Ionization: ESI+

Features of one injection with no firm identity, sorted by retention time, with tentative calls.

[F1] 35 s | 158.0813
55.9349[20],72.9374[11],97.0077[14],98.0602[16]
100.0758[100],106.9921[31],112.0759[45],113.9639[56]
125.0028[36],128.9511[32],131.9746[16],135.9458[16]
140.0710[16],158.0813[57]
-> C7H12NO3+; most likely C7H11NO3 as [M+H]+. No structure assigned.

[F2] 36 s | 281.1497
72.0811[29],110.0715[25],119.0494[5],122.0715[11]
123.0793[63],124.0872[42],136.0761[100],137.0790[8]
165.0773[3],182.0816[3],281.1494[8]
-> Ion formula C14H21N2O4+; adduct and structure open. This scan alone may not settle the call.

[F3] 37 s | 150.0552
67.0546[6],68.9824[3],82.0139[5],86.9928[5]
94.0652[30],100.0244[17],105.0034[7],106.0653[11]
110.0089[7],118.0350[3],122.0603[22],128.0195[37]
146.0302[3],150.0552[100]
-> Ion formula C8H8NO2+; adduct and structure open.

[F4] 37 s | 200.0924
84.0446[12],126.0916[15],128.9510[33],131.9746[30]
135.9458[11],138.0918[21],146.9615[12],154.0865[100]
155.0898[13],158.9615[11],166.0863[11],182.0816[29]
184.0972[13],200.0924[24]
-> Ion formula probably C9H14NO4+. Class: Carboxylic acids and derivatives. Estimated probability 0.88.
Peaks:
  84.0446 = C4H6NO+
  126.0916 = C7H12NO+ (loss of C2H2O3)
  138.0918 = C8H12NO+ (loss of CH2O3)
  154.0865 = C8H12NO2+ (loss of CH2O2)
  182.0816 = C9H12NO3+ (loss of H2O)
  200.0924 = precursor

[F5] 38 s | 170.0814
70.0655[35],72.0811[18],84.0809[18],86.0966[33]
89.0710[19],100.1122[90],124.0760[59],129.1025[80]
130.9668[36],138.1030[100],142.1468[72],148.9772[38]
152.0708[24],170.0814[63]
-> Ion formula C8H12NO3+; adduct and structure open. Much of the strong signal is not assigned to this ion.

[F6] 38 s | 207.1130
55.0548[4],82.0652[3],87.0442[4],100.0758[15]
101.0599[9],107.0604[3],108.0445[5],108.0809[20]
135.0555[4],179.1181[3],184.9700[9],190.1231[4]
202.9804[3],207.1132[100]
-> C11H15N2O2+; most likely C11H14N2O2 as [M+H]+. No structure assigned. Estimated probability 0.72.
Peaks:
  55.0548 = C4H7+
  82.0652 = C5H8N+
  87.0442 = C4H7O2+
  100.0758 = C5H10NO+
  101.0599 = C5H9O2+
  107.0604 = C6H7N2+
  108.0445 = C6H6NO+ (loss of C5H9NO)
  108.0809 = C7H10N+ (loss of C4H5NO2)
  135.0555 = C7H7N2O+ (loss of C4H8O)
  179.1181 = C10H15N2O+ (loss of CO)
  207.1132 = precursor

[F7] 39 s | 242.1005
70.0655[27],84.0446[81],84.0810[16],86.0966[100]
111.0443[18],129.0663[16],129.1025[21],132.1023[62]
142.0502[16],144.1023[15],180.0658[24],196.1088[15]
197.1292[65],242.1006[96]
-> C9H17NNaO5+; most likely C9H17NO5 as [M+Na]+. No structure assigned. Estimated probability 0.71.
Peaks:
  70.0655 = C4H8N+
  84.0446 = C4H6NO+
  84.0810 = C5H10N+
  86.0966 = C5H12N+
  111.0443 = C6H7O2+
  132.1023 = C6H14NO2+
  142.0502 = C6H8NO3+
  144.1023 = C7H14NO2+ (loss of C2H3NaO3)
  242.1006 = precursor
Chance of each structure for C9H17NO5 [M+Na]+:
  pantothenic acid, CC(C)(CO)C(O)C(=O)NCCC(=O)O 0.27
  something else 0.73

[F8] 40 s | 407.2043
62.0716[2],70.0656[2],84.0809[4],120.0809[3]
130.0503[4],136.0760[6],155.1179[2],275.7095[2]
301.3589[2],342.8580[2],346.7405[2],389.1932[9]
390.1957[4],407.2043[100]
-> Losses from the precursor: H2O to 389.1932. By mass alone: 155.1179 C8H15N2O+, 136.0760 C8H10NO+, 130.0503 C5H8NO3+, 120.0809 C8H10N+, 84.0809 C5H10N+, 70.0656 C4H8N+. Possible markers: 136.0760 (tyrosine immonium), 120.0809 (phenylalanine immonium), 84.0809 (lysine or pipecolate immonium). Formula candidates: C18H27N6O5+, score 0.28. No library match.

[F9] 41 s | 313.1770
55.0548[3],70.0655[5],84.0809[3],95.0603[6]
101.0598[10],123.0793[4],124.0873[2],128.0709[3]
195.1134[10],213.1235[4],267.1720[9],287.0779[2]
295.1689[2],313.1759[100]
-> Ion formula probably C15H25N2O5+. This scan alone may not settle the call. Estimated probability 0.73.
Peaks:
  55.0548 = C4H7+
  70.0655 = C4H8N+
  84.0809 = C5H10N+
  95.0603 = C5H7N2+
  101.0598 = C5H9O2+
  128.0709 = C6H10NO2+
  195.1134 = C10H15N2O2+
  213.1235 = C10H17N2O3+
  313.1759 = precursor

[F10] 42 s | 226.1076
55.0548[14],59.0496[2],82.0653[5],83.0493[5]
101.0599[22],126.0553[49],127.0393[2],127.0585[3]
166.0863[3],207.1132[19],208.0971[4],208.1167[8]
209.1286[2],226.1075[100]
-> C11H16NO4+; most likely C11H15NO4 as [M+H]+. No structure assigned. Estimated probability 0.78.
Peaks:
  55.0548 = C4H7+
  59.0496 = C3H7O+
  82.0653 = C5H8N+
  83.0493 = C5H7O+
  101.0599 = C5H9O2+
  126.0553 = C6H8NO2+
  127.0393 = C6H7O3+ (loss of C5H9NO)
  166.0863 = C9H12NO2+ (loss of C2H4O2)
  208.0971 = C11H14NO3+ (loss of H2O)
  226.1075 = precursor
Chance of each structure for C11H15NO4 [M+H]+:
  5-(3-hydroxy-2-methyl-4-oxo-1-pyridinyl)pentanoic acid, Cc1c(O)c(=O)ccn1CCCCC(=O)O 0.17
  something else 0.83

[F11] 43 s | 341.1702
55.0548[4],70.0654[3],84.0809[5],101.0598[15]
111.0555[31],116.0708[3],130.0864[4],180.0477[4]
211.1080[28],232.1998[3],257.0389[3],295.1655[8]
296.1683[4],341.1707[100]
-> Losses from the precursor: CH2O2 to 295.1655. Formula candidates: C16H25N2O6+, score 0.76. If right, neutral C16H24N2O6, [M+H]+. If C16H25N2O6+: assigned ions: 295.1655 C15H23N2O4+, 211.1080 C10H15N2O3+, 130.0864 C6H12NO2+, 116.0708 C5H10NO2+, 111.0555 C5H7N2O+, 101.0598 C5H9O2+, 84.0809 C5H10N+, 70.0654 C4H8N+, 55.0548 C4H7+. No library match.

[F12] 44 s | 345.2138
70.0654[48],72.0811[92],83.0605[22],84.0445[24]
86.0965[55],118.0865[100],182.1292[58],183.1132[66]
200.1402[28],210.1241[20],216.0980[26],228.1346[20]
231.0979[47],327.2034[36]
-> [M+H]+ of C15H28N4O5; a weak lead is Gln-Val-Val, CC(C)C(NC(=O)C(NC(=O)C(N)CCC(N)=O)C(C)C)C(=O)O or something close to it. Estimated probability 0.51.
Peaks:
  70.0654 = C4H8N+
  72.0811 = C4H10N+
  83.0605 = C4H7N2+
  84.0445 = C4H6NO+
  86.0965 = C5H12N+
  118.0865 = C5H12NO2+
  182.1292 = C9H16N3O+
  183.1132 = C9H15N2O2+
  200.1402 = C9H18N3O2+
  210.1241 = C10H16N3O2+
  216.0980 = C8H14N3O4+
  228.1346 = C10H18N3O3+
  231.0979 = C9H15N2O5+
  327.2034 = C15H27N4O4+ (loss of H2O)
Chance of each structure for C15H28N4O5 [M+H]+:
  Gln-Val-Val, CC(C)C(NC(=O)C(NC(=O)C(N)CCC(N)=O)C(C)C)C(=O)O 0.39
  something else 0.61

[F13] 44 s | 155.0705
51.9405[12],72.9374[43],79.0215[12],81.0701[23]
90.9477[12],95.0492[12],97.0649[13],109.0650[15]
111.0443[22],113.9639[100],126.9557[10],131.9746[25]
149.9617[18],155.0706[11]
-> Ion formula probably C8H11O3+. Much of the strong signal is not assigned to this ion.

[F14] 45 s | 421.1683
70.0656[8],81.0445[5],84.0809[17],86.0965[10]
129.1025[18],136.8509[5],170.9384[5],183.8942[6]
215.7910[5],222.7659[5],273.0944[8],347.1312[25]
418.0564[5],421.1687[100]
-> By mass alone: 129.1025 C6H13N2O+, 86.0965 C5H12N+, 84.0809 C5H10N+, 81.0445 C4H5N2+, 70.0656 C4H8N+. Possible markers: 86.0965 (leucine or isoleucine immonium), 84.0809 (lysine or pipecolate immonium), 70.0656 (proline immonium). Formula: undetermined. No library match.

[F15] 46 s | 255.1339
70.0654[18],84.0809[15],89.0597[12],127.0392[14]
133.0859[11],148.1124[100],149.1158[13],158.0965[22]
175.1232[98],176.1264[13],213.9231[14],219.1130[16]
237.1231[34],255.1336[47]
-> Tentatively pyrraline, NC(CCCCn1c(C=O)ccc1CO)C(=O)O (C12H18N2O4, [M+H]+). Class: Carboxylic acids and derivatives. Estimated probability 0.66.
Peaks:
  70.0654 = C4H8N+
  84.0809 = C5H10N+
  89.0597 = C4H9O2+
  127.0392 = C6H7O3+
  133.0859 = C6H13O3+
  148.1124 = C10H14N+
  158.0965 = C11H12N+ (loss of CH7NO4)
  175.1232 = C11H15N2+ (loss of CH4O4)
  219.1130 = C12H15N2O2+ (loss of 2 H2O)
  237.1231 = C12H17N2O3+ (loss of H2O)
  255.1336 = precursor
Chance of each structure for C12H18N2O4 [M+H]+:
  pyrraline, NC(CCCCn1c(C=O)ccc1CO)C(=O)O 0.66
  NC(CCCCc1cc(CO)[nH]c1C=O)C(=O)O 0.04
  something else 0.30

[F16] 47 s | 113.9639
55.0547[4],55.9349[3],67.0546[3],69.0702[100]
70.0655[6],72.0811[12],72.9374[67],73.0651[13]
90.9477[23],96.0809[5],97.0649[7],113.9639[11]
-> Likely iron adduct ion: FeC2H4NO+. This scan alone may not settle the call. Estimated probability 0.95.

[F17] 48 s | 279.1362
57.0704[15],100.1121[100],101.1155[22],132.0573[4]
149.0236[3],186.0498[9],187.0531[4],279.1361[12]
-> By mass alone: 100.1121 C6H14N+, 57.0704 C4H9+. Formula: undetermined. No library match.

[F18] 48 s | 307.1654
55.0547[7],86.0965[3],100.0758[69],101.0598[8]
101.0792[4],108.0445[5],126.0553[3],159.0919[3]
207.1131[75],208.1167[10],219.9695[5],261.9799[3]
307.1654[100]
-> Ion formula probably C16H23N2O4+. Another ion of the same compound would help confirm this. Estimated probability 0.77.
Peaks:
  55.0547 = C4H7+
  100.0758 = C5H10NO+
  101.0598 = C5H9O2+
  108.0445 = C6H6NO+
  207.1131 = C11H15N2O2+
  307.1654 = precursor

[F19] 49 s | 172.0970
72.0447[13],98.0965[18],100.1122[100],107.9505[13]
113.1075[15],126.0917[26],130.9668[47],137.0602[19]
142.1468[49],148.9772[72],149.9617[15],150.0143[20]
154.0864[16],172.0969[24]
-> C8H14NO3+; most likely C8H13NO3 as [M+H]+. No structure assigned. Much of the strong signal is not assigned to this ion.

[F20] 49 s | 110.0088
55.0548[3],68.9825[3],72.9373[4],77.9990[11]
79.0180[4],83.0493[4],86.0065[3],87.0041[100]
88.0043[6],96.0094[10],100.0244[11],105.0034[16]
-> Likely magnesium adduct ion: MgC3H4NO2+. Estimated probability 0.94.

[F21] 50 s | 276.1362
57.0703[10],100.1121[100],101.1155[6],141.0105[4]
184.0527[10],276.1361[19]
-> By mass alone: 100.1121 C6H14N+, 57.0703 C4H9+. Formula candidates: C12H23NO4P+, score 0.49. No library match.

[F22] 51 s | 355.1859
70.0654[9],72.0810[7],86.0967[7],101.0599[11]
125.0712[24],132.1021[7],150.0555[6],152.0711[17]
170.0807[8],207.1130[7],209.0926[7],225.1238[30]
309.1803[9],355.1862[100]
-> Ion formula probably C17H27N2O6+. This scan alone may not settle the call. Estimated probability 0.78.
Peaks:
  70.0654 = C4H8N+
  72.0810 = C4H10N+
  86.0967 = C5H12N+
  101.0599 = C5H9O2+
  125.0712 = C6H9N2O+
  132.1021 = C6H14NO2+
  150.0555 = C8H8NO2+
  152.0711 = C8H10NO2+
  170.0807 = C8H12NO3+
  207.1130 = C11H15N2O2+
  209.0926 = C10H13N2O3+
  225.1238 = C11H17N2O3+
  355.1862 = precursor

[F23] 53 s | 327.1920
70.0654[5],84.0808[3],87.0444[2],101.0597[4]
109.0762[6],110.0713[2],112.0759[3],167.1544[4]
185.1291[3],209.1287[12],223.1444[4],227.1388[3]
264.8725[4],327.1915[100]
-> C16H27N2O5+; most likely C16H26N2O5 as [M+H]+. No structure assigned. This scan alone may not settle the call. Estimated probability 0.74.
Peaks:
  70.0654 = C4H8N+
  84.0808 = C5H10N+
  87.0444 = C4H7O2+
  101.0597 = C5H9O2+
  109.0762 = C6H9N2+
  112.0759 = C6H10NO+
  167.1544 = C10H19N2+
  185.1291 = C9H17N2O2+
  209.1287 = C11H17N2O2+
  223.1444 = C12H19N2O2+
  227.1388 = C11H19N2O3+
  327.1915 = precursor
Chance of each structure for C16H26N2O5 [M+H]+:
  CC(C)(C)OC(=O)N1CCCC(C(=O)N2CCCC2C(=O)O)C1 0.31
  something else 0.69

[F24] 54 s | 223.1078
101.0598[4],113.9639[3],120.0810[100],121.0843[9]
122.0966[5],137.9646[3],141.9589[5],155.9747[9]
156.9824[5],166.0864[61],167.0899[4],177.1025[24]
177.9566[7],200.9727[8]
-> Likely Glycyl-phenylalanine, NCC(=O)NC(Cc1ccccc1)C(=O)O or a close isomer (C11H14N2O3, [M+H]+). Class: Carboxylic acids and derivatives. Estimated probability 0.88.
Peaks:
  120.0810 = C8H10N+
  122.0966 = C8H12N+
  166.0864 = C9H12NO2+ (loss of C2H3NO)
  177.1025 = C10H13N2O+ (loss of CH2O2)
Chance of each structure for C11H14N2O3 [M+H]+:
  Glycyl-phenylalanine, NCC(=O)NC(Cc1ccccc1)C(=O)O 0.88
  something else 0.12

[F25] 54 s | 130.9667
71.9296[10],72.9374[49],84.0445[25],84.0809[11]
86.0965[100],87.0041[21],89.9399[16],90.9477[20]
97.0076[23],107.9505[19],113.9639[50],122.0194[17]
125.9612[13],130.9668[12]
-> Likely iron adduct ion: FeC2H5NO2+. Estimated probability 0.97.

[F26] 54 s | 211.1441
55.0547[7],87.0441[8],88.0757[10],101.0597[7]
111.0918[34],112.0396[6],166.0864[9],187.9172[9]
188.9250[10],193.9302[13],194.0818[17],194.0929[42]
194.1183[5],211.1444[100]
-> Ion formula probably C11H19N2O2+. Estimated probability 0.50.
Peaks:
  55.0547 = C4H7+
  87.0441 = C4H7O2+
  88.0757 = C4H10NO+
  101.0597 = C5H9O2+
  111.0918 = C6H11N2+
  112.0396 = C5H6NO2+ (loss of C6H13N)
  166.0864 = C9H12NO2+ (loss of C2H7N)
  194.1183 = C11H16NO2+ (loss of NH3)
  211.1444 = precursor

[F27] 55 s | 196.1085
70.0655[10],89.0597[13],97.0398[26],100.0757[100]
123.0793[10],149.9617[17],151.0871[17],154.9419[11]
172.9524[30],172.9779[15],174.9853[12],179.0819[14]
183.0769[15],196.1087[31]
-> Losses from the precursor: NH3 to 179.0819, CH3NO to 151.0871. By mass alone: 151.0871 C8H11N2O+, 100.0757 C5H10NO+, 97.0398 C4H5N2O+, 89.0597 C4H9O2+, 70.0655 C4H8N+. Formula: undetermined. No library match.

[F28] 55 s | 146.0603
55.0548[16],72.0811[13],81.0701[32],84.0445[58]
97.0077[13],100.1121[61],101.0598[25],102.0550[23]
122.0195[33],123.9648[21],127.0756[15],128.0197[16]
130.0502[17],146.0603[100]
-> Ion formula C9H8NO+; adduct and structure open. This scan alone may not settle the call. Much of the strong signal is not assigned to this ion.

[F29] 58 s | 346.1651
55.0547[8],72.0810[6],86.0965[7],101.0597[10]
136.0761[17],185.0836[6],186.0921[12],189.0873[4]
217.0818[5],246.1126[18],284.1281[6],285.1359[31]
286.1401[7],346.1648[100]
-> Ion formula probably C19H24NO5+. This scan alone may not settle the call. Estimated probability 0.70.
Peaks:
  55.0547 = C4H7+
  72.0810 = C4H10N+
  86.0965 = C5H12N+
  101.0597 = C5H9O2+
  136.0761 = C8H10NO+
  185.0836 = C12H11NO+•
  186.0921 = C12H12NO+
  246.1126 = C14H16NO3+
  284.1281 = C17H18NO3+ (loss of C2H6O2)
  285.1359 = C17H19NO3+•
  346.1648 = precursor
